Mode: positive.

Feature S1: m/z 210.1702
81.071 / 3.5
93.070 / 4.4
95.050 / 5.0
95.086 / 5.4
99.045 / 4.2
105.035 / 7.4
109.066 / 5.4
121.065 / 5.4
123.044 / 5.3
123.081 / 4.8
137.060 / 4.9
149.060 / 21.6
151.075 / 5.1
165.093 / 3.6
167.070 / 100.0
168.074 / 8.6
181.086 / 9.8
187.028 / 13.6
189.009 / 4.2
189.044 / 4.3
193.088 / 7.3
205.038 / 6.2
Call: Unknown. tR 47 s.

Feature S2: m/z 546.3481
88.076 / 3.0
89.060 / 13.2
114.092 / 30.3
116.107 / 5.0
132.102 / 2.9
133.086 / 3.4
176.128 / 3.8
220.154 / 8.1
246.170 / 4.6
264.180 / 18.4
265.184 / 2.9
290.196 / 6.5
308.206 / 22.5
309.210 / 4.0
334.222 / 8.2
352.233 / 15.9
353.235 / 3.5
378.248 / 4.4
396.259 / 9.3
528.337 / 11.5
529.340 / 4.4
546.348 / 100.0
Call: Ion C24H52NO12+, likely [M+H]+ of C24H51NO12; structure open. tR 118 s.
Peaks:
  88.076 = C4H10NO+
  89.060 = C4H9O2+
  114.092 = C6H12NO+
  116.107 = C6H14NO+
  132.102 = C6H14NO2+
  176.128 = C8H18NO3+
  220.154 = C10H22NO4+
  246.170 = C12H24NO4+
  264.180 = C12H26NO5+
  290.196 = C14H28NO5+
  308.206 = C14H30NO6+
  352.233 = C16H34NO7+
  396.259 = C18H38NO8+
  528.337 = C24H50NO11+
  546.348 = precursor

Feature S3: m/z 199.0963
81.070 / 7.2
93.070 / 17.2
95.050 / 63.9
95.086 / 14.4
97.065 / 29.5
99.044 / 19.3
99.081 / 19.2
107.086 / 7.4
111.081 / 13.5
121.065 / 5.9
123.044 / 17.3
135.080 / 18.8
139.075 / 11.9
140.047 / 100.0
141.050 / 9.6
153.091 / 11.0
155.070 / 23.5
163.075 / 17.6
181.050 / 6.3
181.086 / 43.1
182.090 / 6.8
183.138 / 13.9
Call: Ion C10H15O4+, likely [M+H]+ of C10H14O4; structure open. A better scan would help confirm this. tR 118 s.
Chance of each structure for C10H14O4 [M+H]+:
  1-(2-methyl-5-oxooxolan-2-yl)pentane-1,4-dione, CC(=O)CCC(=O)C1(C)CCC(=O)O1 0.09
  1,2-Dihydroxymint lactone, CC1=C2CCC(C)(O)C(O)C2OC1=O 0.03
  not listed 0.88
Peaks:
  81.070 = C6H9+
  93.070 = C7H9+
  95.050 = C6H7O+
  95.086 = C7H11+
  97.065 = C6H9O+
  99.044 = C5H7O2+
  99.081 = C6H11O+
  107.086 = C8H11+
  111.081 = C7H11O+
  121.065 = C8H9O+
  123.044 = C7H7O2+
  135.080 = C9H11O+
  139.075 = C8H11O2+
  140.047 = C7H8O3+•
  153.091 = C9H13O2+
  155.070 = C8H11O3+
  163.075 = C10H11O2+
  181.086 = C10H13O3+

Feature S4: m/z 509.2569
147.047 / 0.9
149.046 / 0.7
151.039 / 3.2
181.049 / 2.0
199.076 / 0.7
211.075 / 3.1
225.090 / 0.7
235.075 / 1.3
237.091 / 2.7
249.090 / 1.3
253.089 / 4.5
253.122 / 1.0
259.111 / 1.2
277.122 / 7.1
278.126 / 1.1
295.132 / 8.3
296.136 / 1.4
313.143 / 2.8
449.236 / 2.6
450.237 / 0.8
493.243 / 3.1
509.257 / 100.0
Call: Losses from the precursor: C2H4O2 to 449.236. Small ions: 149.046 C6H5N4O+. tR 148 s.

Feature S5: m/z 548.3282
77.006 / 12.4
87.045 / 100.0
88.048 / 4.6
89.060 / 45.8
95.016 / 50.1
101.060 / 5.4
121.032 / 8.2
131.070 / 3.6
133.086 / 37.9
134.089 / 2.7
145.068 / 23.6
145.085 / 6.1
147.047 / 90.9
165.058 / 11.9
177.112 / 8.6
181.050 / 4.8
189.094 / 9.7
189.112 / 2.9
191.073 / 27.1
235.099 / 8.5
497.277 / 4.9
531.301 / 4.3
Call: Small ions: 101.060 C5H9O2+, 89.060 C4H9O2+, 87.045 C4H7O2+. tR 153 s.

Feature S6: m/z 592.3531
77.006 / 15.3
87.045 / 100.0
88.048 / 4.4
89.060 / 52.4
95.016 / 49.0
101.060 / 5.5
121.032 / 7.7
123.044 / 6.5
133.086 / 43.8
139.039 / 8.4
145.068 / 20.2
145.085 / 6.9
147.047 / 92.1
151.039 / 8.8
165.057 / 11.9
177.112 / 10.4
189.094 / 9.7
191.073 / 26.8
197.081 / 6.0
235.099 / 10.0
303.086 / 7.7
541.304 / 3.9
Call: Small ions: 139.039 C7H7O3+, 123.044 C7H7O2+, 101.060 C5H9O2+, 89.060 C4H9O2+, 87.045 C4H7O2+. tR 156 s.

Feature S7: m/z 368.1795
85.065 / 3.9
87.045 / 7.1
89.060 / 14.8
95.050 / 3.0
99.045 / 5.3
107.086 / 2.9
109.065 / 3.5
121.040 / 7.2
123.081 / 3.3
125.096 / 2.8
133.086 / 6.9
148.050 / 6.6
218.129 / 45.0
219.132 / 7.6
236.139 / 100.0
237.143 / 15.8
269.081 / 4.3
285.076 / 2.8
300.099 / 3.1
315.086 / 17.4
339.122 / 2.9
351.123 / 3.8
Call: Ion C17H26N3O6+, likely [M+H]+ of C17H25N3O6; structure open. tR 162 s.
Chance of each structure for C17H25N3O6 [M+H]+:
  CCCCCC(O)c1cnc2ccn(C3OC(CO)C(O)C3O)c(=O)n12 (in silico) 0.16
  CCCC(=O)CC(C)=Cc1cn(C2OC(CO)C(O)C2O)c(=O)nc1N 0.05
  not listed 0.79
Peaks:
  87.045 = C4H7O2+
  89.060 = C4H9O2+
  99.045 = C5H7O2+
  121.040 = C6H5N2O+
  148.050 = C7H6N3O+
  218.129 = C12H16N3O+
  236.139 = C12H18N3O2+

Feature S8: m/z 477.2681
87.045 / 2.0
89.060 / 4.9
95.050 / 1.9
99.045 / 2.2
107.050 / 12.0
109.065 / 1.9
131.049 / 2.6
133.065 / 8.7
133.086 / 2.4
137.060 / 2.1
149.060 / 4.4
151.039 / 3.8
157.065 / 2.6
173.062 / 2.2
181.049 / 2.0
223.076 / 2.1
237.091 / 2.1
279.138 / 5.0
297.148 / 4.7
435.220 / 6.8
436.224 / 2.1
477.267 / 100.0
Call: Ion formula probably C21H42NaO10+. Another ion of the same compound would help confirm this. tR 173 s.
Peaks:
  87.045 = C4H7O2+
  89.060 = C4H9O2+
  95.050 = C6H7O+
  99.045 = C5H7O2+
  107.050 = C7H7O+
  109.065 = C7H9O+
  131.049 = C9H7O+
  133.065 = C9H9O+
  137.060 = C8H9O2+
  149.060 = C9H9O2+
  151.039 = C8H7O3+
  157.065 = C11H9O+
  181.049 = C9H9O4+
  435.220 = C18H36NaO10+
  477.267 = precursor

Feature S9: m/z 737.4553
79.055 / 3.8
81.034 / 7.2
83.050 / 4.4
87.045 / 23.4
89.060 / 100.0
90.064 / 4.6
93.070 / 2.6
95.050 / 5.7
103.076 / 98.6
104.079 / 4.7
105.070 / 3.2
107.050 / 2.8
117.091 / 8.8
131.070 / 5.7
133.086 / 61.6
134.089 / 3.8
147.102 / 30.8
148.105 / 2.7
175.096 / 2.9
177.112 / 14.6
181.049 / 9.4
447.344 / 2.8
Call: Small ions: 147.102 C7H15O3+, 131.070 C6H11O3+, 117.091 C6H13O2+, 103.076 C5H11O2+, 95.050 C6H7O+, 89.060 C4H9O2+, 87.045 C4H7O2+, 81.034 C5H5O+. tR 176 s.

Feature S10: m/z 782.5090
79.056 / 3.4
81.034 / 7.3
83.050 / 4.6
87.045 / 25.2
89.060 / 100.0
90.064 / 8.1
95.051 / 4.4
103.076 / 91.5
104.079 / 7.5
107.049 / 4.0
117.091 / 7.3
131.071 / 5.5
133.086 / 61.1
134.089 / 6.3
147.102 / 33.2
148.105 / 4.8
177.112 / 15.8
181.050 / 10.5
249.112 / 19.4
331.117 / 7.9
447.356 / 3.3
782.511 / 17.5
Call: Small ions: 147.102 C7H15O3+, 131.071 C6H11O3+, 117.091 C6H13O2+, 103.076 C5H11O2+, 89.060 C4H9O2+, 87.045 C4H7O2+, 81.034 C5H5O+. tR 176 s.

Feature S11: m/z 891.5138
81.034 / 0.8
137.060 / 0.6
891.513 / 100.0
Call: Ion C39H80NaO20+, likely [M+Na]+ of C39H80O20; structure open. Class: Organooxygen compounds. Another ion of the same compound would help confirm this. tR 182 s.
Peaks:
  81.034 = C5H5O+
  137.060 = C8H9O2+
  891.513 = precursor

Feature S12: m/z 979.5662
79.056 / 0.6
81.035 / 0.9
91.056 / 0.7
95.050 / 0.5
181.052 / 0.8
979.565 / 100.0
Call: Ion formula probably C43H88NaO22+. Another ion of the same compound would help confirm this. tR 187 s.

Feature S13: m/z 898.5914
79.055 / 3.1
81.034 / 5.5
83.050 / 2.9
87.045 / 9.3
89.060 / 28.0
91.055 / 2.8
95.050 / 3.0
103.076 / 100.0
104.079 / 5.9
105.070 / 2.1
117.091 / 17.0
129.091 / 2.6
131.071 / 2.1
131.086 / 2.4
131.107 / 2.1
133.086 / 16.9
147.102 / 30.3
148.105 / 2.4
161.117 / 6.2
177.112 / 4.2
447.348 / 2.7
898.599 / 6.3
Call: Small ions: 161.117 C8H17O3+, 147.102 C7H15O3+, 117.091 C6H13O2+, 103.076 C5H11O2+, 89.060 C4H9O2+, 87.045 C4H7O2+, 81.034 C5H5O+. tR 222 s.

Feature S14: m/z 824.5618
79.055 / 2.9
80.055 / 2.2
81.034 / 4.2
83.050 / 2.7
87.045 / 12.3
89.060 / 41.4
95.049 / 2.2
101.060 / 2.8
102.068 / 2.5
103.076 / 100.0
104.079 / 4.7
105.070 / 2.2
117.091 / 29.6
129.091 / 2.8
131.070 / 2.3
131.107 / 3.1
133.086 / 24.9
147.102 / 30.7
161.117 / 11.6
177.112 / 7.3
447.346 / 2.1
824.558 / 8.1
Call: Small ions: 147.102 C7H15O3+, 117.091 C6H13O2+, 103.076 C5H11O2+, 89.060 C4H9O2+, 87.045 C4H7O2+. tR 231 s.

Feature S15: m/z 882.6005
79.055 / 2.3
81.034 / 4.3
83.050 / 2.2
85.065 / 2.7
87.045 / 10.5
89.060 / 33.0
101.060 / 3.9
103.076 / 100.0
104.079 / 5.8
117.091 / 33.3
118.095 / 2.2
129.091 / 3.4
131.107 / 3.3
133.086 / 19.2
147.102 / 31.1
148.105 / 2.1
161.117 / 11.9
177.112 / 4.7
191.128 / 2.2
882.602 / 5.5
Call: Small ions: 161.117 C8H17O3+, 147.102 C7H15O3+, 117.091 C6H13O2+, 103.076 C5H11O2+, 89.060 C4H9O2+, 87.045 C4H7O2+. tR 244 s.

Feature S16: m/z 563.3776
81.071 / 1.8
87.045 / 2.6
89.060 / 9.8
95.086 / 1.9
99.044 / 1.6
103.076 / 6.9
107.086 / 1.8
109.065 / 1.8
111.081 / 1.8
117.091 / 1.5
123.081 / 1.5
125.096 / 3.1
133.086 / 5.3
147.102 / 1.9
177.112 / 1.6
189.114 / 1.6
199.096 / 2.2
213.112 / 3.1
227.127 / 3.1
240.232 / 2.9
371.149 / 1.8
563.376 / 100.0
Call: [M+Na]+ of C27H56O10; best candidate, uncertain: PPG (9), CC(O)COC(C)COC(C)COC(C)COC(C)COC(C)COC(C)COC(C)COC(C)CO. Another ion of the same compound would help confirm this. tR 254 s.
Peaks:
  81.071 = C6H9+
  87.045 = C4H7O2+
  89.060 = C4H9O2+
  95.086 = C7H11+
  99.044 = C5H7O2+
  103.076 = C5H11O2+
  107.086 = C8H11+
  109.065 = C7H9O+
  111.081 = C7H11O+
  117.091 = C6H13O2+
  123.081 = C8H11O+
  125.096 = C8H13O+
  147.102 = C7H15O3+
  177.112 = C8H17O4+
  199.096 = C10H15O4+
  213.112 = C11H17O4+
  227.127 = C12H19O4+
  563.376 = precursor

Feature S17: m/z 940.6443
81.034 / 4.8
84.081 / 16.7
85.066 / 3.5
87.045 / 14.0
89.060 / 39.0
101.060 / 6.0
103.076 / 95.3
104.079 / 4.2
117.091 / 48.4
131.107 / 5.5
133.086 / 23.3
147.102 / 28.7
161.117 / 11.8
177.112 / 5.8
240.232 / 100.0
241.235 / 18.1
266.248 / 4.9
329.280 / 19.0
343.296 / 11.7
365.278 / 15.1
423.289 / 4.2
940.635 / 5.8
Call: Small ions: 161.117 C8H17O3+, 147.102 C7H15O3+, 131.107 C7H15O2+, 117.091 C6H13O2+, 103.076 C5H11O2+, 101.060 C5H9O2+, 89.060 C4H9O2+, 87.045 C4H7O2+, 84.081 C5H10N+. tR 260 s.

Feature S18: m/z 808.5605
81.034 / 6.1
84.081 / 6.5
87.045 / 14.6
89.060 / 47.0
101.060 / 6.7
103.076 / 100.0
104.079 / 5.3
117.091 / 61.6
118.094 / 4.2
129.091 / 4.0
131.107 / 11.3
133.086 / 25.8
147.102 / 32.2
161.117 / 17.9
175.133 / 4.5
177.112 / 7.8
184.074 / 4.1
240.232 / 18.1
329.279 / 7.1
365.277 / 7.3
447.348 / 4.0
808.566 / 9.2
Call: Small ions: 161.117 C8H17O3+, 147.102 C7H15O3+, 131.107 C7H15O2+, 117.091 C6H13O2+, 103.076 C5H11O2+, 101.060 C5H9O2+, 89.060 C4H9O2+, 87.045 C4H7O2+, 84.081 C5H10N+, 81.034 C5H5O+. tR 261 s.

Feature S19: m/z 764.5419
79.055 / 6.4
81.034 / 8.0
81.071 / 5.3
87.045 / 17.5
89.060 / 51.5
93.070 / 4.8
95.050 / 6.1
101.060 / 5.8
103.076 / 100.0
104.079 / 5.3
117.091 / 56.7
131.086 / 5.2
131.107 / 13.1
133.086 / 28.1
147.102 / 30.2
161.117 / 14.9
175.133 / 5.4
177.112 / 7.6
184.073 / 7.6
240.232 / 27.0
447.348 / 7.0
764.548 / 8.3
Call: Small ions: 161.117 C8H17O3+, 147.102 C7H15O3+, 131.107 C7H15O2+, 131.086 C10H11+, 117.091 C6H13O2+, 103.076 C5H11O2+, 101.060 C5H9O2+, 95.050 C6H7O+, 89.060 C4H9O2+, 87.045 C4H7O2+, 81.071 C6H9+, 81.034 C5H5O+, 79.055 C6H7+. tR 262 s.

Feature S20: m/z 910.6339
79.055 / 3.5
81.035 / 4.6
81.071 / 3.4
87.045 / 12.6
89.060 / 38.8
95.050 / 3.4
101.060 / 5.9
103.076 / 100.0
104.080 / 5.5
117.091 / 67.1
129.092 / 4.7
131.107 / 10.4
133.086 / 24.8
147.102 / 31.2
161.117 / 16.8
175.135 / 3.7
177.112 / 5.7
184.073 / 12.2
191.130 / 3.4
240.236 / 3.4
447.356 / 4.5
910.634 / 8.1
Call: Small ions: 147.102 C7H15O3+, 131.107 C7H15O2+, 117.091 C6H13O2+, 103.076 C5H11O2+, 101.060 C5H9O2+, 89.060 C4H9O2+, 87.045 C4H7O2+. tR 273 s.

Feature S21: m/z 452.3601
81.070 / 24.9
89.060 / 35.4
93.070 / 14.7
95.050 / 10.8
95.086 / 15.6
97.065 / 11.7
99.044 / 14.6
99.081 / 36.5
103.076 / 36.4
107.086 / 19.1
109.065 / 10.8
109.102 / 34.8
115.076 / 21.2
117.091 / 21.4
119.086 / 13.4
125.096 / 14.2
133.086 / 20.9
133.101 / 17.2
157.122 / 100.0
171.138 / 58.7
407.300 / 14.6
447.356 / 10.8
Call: Small ions: 157.122 C9H17O2+, 125.096 C8H13O+, 119.086 C9H11+, 117.091 C6H13O2+, 115.076 C6H11O2+, 109.102 C8H13+, 109.065 C7H9O+, 107.086 C8H11+, 103.076 C5H11O2+, 99.081 C6H11O+, 99.044 C5H7O2+, 97.065 C6H9O+, 95.086 C7H11+, 95.050 C6H7O+, 93.070 C7H9+, 89.060 C4H9O2+, 81.070 C6H9+. tR 274 s.

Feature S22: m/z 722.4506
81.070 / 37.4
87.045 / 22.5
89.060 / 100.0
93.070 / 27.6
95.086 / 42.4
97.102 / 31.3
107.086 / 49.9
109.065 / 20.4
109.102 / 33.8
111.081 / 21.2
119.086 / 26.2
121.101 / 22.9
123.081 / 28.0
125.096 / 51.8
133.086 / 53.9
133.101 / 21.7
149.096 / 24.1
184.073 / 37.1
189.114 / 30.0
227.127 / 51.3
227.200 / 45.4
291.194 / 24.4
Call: Small ions: 149.096 C10H13O+, 125.096 C8H13O+, 123.081 C8H11O+, 121.101 C9H13+, 119.086 C9H11+, 111.081 C7H11O+, 109.102 C8H13+, 109.065 C7H9O+, 107.086 C8H11+, 97.102 C7H13+, 95.086 C7H11+, 93.070 C7H9+, 89.060 C4H9O2+, 87.045 C4H7O2+, 81.070 C6H9+. tR 303 s.

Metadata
Organism: Homo sapiens
MS platform: Q Exactive
Preparation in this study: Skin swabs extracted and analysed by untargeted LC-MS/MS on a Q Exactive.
This injection: material: skin swab
Dataset: MS Person Group 2
